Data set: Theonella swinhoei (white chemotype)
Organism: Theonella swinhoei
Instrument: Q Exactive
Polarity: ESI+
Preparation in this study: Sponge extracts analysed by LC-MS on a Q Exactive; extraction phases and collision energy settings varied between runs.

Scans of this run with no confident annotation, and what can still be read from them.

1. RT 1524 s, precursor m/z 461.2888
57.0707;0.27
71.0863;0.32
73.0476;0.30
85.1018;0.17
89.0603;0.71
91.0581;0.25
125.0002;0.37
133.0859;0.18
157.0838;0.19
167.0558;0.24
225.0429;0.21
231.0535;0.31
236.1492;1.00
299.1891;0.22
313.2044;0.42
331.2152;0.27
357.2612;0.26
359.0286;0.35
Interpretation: Low-mass fragments fit 89.0603 C4H9O2+, 85.1018 C6H13+, 71.0863 C5H11+.

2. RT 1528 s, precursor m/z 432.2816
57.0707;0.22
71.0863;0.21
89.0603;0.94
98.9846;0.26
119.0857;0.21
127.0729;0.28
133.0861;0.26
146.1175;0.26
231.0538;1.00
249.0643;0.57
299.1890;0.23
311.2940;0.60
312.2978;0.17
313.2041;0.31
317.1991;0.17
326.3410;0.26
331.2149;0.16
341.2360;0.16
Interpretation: Low-mass fragments fit 119.0857 C9H11+, 89.0603 C4H9O2+, 71.0863 C5H11+, 57.0707 C4H9+.

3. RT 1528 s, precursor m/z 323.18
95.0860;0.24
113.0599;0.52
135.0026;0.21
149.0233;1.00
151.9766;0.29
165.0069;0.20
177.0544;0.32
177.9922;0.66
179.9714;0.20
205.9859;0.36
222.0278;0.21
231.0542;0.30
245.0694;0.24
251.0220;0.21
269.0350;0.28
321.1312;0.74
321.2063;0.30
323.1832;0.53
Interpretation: Low-mass fragments fit 113.0599 C6H9O2+, 95.0860 C7H11+.
